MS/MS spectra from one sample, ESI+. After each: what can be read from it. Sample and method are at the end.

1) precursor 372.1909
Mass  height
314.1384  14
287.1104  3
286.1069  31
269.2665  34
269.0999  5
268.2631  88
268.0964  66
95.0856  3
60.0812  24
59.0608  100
By mass alone: 60.0812 C3H10N+, 59.0608 C2H7N2+. No confident formula. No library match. Eluted at 3.8 min.

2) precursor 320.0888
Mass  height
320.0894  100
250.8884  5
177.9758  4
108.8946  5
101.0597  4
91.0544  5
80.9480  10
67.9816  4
Tentative composition C17H15NNaO4+. Another ion of the same compound would help confirm this. Eluted at 3.6 min.

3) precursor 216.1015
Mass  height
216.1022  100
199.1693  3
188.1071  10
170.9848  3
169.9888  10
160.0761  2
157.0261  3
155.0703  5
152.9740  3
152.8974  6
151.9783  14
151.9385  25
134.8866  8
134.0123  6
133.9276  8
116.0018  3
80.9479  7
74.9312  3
Tentative composition C13H14NO2+. The call may need more than this one scan. Eluted at 3.4 min.

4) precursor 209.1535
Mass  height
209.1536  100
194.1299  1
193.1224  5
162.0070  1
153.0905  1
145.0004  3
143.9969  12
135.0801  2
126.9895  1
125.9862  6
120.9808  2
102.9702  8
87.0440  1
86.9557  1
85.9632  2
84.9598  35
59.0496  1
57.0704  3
Tentative composition C13H21O2+. The call may need more than this one scan. Eluted at 3.6 min.

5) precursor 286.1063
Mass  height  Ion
286.1070  54  precursor
269.0999  16
268.0966  100  C16H14NO3+ loss of H2O
240.9094  7
240.2323  2
222.8989  3
212.1071  3
113.0597  17  C6H9O2+
Likely Coumarin 343, O=C(O)c1cc2cc3c4c(c2oc1=O)CCCN4CCC3 (C16H15NO4, [M+H]+). Likely class: Coumarins and derivatives. Estimated probability 0.75. Eluted at 3.4 min.
Ranked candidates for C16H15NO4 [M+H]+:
0.75 Coumarin 343, O=C(O)c1cc2cc3c4c(c2oc1=O)CCCN4CCC3
0.25 not listed

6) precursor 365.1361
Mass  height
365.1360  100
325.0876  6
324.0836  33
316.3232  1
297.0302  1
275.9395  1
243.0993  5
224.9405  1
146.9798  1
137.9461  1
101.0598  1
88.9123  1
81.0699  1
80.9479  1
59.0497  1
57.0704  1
Ion formula C20H22NaO5+; adduct and structure open. Another ion of the same compound would help confirm this. Eluted at 3.3 min.

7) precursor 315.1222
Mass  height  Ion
287.1099  3
286.1069  7
269.0999  6
268.0965  13
150.0631  8
149.0598  100  C9H9O2+
105.0335  17  C7H5O+
Likely Diethylene glycol dibenzoate, O=C(OCCOCCOC(=O)c1ccccc1)c1ccccc1 or a close isomer (C18H18O5, [M+H]+). Estimated probability 0.88. Eluted at 4.0 min.
Ranked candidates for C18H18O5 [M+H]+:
0.42 Diethylene glycol dibenzoate, O=C(OCCOCCOC(=O)c1ccccc1)c1ccccc1
0.58 not listed

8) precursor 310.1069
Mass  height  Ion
310.1062  100  precursor
294.1249  3
283.0780  5
282.0757  38  C16H12NO4+ loss of C2H4
246.9047  3
245.1042  5
238.0858  30  C15H12NO2+ loss of C3H4O2
218.0230  4
210.0536  3
156.0770  31
156.0117  22
108.0443  15  C6H6NO+
101.0598  4  C5H9O2+
95.0857  3
82.9450  3
80.9478  10
69.0701  3  C5H9+
59.0496  11  C3H7O+
Tentative composition C18H16NO4+. Estimated probability 0.57. Eluted at 3.9 min.

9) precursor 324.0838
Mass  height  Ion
324.0840  100  precursor
297.0365  2
279.0920  5
260.1164  3
115.0755  5  C6H11O2+
97.0644  1  C6H9O+
87.0440  3  C4H7O2+
83.0857  1  C6H11+
80.9481  2
69.9205  1
59.0495  3  C3H7O+
58.9607  1
58.0654  1  C3H8N+
Tentative composition C16H15NNaO5+. Another ion of the same compound would help confirm this. Estimated probability 0.81. Eluted at 3.3 min.

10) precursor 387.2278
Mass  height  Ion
314.1378  10  C18H20NO4+ loss of C4H11N
287.1108  7
286.1067  42  C16H16NO4+
269.0992  10
268.0963  100
80.9482  3
74.0966  68  C4H12N+
Ion C22H31N2O4+, likely [M+H]+ of C22H30N2O4; structure open. Estimated probability 0.90. Eluted at 3.8 min.

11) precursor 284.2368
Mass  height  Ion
284.2368  100  precursor
240.2319  5
197.1322  8  C15H17+ loss of C5H13N
183.1170  4  C14H15+
171.1169  9  C13H15+
157.1013  11  C12H13+
156.0112  6
143.0856  29  C11H11+
131.0854  4  C10H11+
129.0696  6  C10H9+
123.1170  4  C9H15+
117.0699  32  C9H9+
109.1012  8  C8H13+
95.0855  7  C7H11+
81.0699  5  C6H9+
69.0702  4  C5H9+
67.0545  4  C5H7+
58.0656  4  C3H8N+
Ion C20H30N+, likely [M+H]+ of C20H29N; structure open. Estimated probability 0.89. Eluted at 3.5 min.
Ranked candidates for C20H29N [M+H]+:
0.28 CN(C)CCC=C1c2ccccc2CCC2CCCCC12
0.72 not listed

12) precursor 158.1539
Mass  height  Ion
158.1540  100  precursor
153.9561  4
146.9613  7
141.0912  2
135.9454  6
128.9508  10
125.9607  2
125.0025  3
117.9593  2
106.9916  2
102.0914  37  C5H12NO+ loss of C4H8
90.9476  2
88.9684  2
88.0755  2  C4H10NO+ loss of C5H10
76.9279  2
72.9372  2
57.0703  9  C4H9+
55.9349  8
Ion C9H20NO+, likely [M+H]+ of C9H19NO; structure open. Estimated probability 0.88. Eluted at 3.9 min.
Ranked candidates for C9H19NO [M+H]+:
0.06 3-methyl-N-(2-methylpropyl)butanamide, CC(C)CNC(=O)CC(C)C
0.06 N-(2-methylpropyl)pentanamide, CCCCC(=O)NCC(C)C
0.05 N,N-dibutylformamide, CCCCN(C=O)CCCC
0.83 not listed

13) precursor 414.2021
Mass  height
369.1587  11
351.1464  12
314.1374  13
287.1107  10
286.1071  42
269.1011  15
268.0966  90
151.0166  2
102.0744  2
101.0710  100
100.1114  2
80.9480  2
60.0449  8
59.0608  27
Ranked ion formulas (unconfirmed): C22H28N3O5+ (score 0.56, explains 78%). Top candidate: [M+H]+ of C22H27N3O5. Under C22H28N3O5+: main product ions: 314.1374 C18H20NO4+, 286.1071 C16H16NO4+, 268.0966 C16H14NO3+, 101.0710 C4H9N2O+, 60.0449 C2H6NO+, 59.0608 C2H7N2+. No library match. Eluted at 3.8 min.

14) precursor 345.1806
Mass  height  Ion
317.1218  6
316.1178  13
301.1256  2
300.1222  12  C17H18NO4+ loss of C2H7N
299.1104  11
298.1067  23
287.1104  9
286.1070  52  C16H16NO4+ loss of C3H9N
269.0999  14
268.0966  100  C16H14NO3+ loss of C3H11NO
164.0788  4
163.0752  5  C10H11O2+
106.0369  3
105.0335  5  C7H5O+
Tentative composition C19H25N2O4+. Estimated probability 0.77. Eluted at 3.5 min.
Ranked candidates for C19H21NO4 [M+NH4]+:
0.12 CCCOC(=O)c1cccc(N2C(=O)C3C4CCC(C4)C3C2=O)c1
0.08 CC(C)OC(=O)c1cccc(N2C(=O)C3C4CCC(C4)C3C2=O)c1
0.04 CC(C)OC(=O)c1cc2cc3c4c(c2oc1=O)CCCN4CCC3
0.76 not listed

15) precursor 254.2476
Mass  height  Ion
254.2478  100  precursor
237.1862  5
237.1488  5
199.0953  9
181.0859  7
137.0961  6  C9H13O+
121.1010  6  C9H13+
109.1010  6  C8H13+
107.0855  5  C8H11+
100.0757  21  C5H10NO+
95.0853  11  C7H11+
87.0441  5
86.0599  5  C4H8NO+
83.0857  5  C6H11+
81.0701  7  C6H9+
71.0857  5  C5H11+
69.0701  7  C5H9+
57.0704  13  C4H9+
Ion C16H32NO+, likely [M+H]+ of C16H31NO; structure open. Estimated probability 0.84. Eluted at 3.5 min.

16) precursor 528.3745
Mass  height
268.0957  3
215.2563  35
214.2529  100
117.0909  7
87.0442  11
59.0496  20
By mass alone: 87.0442 C4H7O2+, 59.0496 C3H7O+. No confident formula. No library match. Eluted at 3.7 min.

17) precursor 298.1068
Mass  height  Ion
284.0909  4  C16H14NO4+ loss of CH2
279.2303  4
271.0789  11
270.0757  100  C15H12NO4+ loss of C2H4
267.1122  3
252.0651  13  C15H10NO3+ loss of C2H6O
109.1011  3
95.0856  3
95.0491  4
81.0700  3
69.0702  3
Ion C17H16NO4+, likely [M+H]+ of C17H15NO4; structure open. Estimated probability 0.72. Eluted at 3.6 min.

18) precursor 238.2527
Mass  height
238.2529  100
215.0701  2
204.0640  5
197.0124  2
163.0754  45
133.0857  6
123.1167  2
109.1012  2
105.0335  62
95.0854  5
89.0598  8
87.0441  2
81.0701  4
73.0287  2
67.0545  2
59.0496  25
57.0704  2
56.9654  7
Tentative composition C16H32N+. The call may need more than this one scan. Much of the strong signal is not assigned to this ion. Eluted at 3.9 min.

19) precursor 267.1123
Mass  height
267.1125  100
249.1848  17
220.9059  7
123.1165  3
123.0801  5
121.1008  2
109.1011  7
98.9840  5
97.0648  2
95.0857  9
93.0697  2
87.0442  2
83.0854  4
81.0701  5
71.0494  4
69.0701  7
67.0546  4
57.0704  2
By mass alone: 123.1165 C9H15+, 121.1008 C9H13+, 109.1011 C8H13+, 95.0857 C7H11+, 93.0697 C7H9+, 87.0442 C4H7O2+, 83.0854 C6H11+, 81.0701 C6H9+, 71.0494 C4H7O+, 69.0701 C5H9+, 67.0546 C5H7+, 57.0704 C4H9+. No confident formula. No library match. Eluted at 3.6 min.

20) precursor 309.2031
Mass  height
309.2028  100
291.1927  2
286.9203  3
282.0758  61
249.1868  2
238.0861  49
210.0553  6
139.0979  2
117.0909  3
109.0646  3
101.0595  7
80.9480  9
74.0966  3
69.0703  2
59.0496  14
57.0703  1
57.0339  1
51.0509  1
Tentative composition C16H30NaO4+. The call may need more than this one scan. Eluted at 3.4 min.

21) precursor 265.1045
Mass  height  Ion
265.1042  100  precursor
201.0421  3
165.1265  2
149.0602  5  C9H9O2+
134.8793  3
123.1168  3  C9H15+
115.0751  11  C6H11O2+
87.0441  6  C4H7O2+
59.0496  5  C3H7O+
57.0703  4  C4H9+
Tentative composition C12H18NaO5+. Estimated probability 0.52. Eluted at 3.4 min.

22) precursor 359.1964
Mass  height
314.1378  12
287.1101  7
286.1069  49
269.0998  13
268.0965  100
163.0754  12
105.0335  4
Tentative composition C20H27N2O4+. Much of the strong signal is not assigned to this ion. Eluted at 3.8 min.

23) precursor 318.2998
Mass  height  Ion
318.3001  100  precursor
292.9206  3
288.8452  2
271.2814  5
270.2791  25  C17H36NO+ loss of CH4O2
244.8598  3
221.1161  2
150.0627  4
122.0814  5  C4H12NO3+
118.0864  2  C5H12NO2+
88.0758  4  C4H10NO+
83.0857  2  C6H11+
82.9454  3
80.9481  6
74.0602  3  C3H8NO+
58.0655  2  C3H8N+
57.0704  4  C4H9+
56.0500  3  C3H6N+
[M+H]+ of C18H39NO3; a weak lead is N,N-bis(2-hydroxyethyl)tetradecan-1-amine oxide, CCCCCCCCCCCCCC[N+]([O-])(CCO)CCO or something close to it. Likely class: Organonitrogen compounds. Estimated probability 0.66. Eluted at 3.9 min.
Ranked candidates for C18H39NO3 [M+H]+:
0.66 N,N-bis(2-hydroxyethyl)tetradecan-1-amine oxide, CCCCCCCCCCCCCC[N+]([O-])(CCO)CCO
0.34 not listed

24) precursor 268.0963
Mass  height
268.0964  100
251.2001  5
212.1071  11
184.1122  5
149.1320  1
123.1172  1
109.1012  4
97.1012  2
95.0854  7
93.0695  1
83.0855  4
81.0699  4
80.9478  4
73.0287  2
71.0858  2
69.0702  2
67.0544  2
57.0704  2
Ion formula C16H14NO3+; adduct and structure open. Eluted at 4.0 min.

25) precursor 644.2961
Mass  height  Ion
315.1411  3
314.1377  27  C18H20NO4+
287.1098  2
286.1067  22  C16H16NO4+
269.0995  11
268.0963  100  C16H14NO3+
Tentative composition C36H42N3O8+. Another ion of the same compound would help confirm this. Estimated probability 0.86. Eluted at 3.8 min.

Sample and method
Sample origin: Leptospira
Acquired on: Q Exactive
Study design: Leptospira was grown in two media (EMJH and a second medium, MM) and sampled after different cultivation times to determine how long cultivation is needed to detect enough molecules by mass spectrometry. Runs include a solvent blank, a standard mix and resuspension samples.
Preparation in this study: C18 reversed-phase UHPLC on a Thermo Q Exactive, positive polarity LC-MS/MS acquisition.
Run details: method: C18 RP-UHPLC Q Exactive positive mode; material: standard mix; run type: standard
Accession: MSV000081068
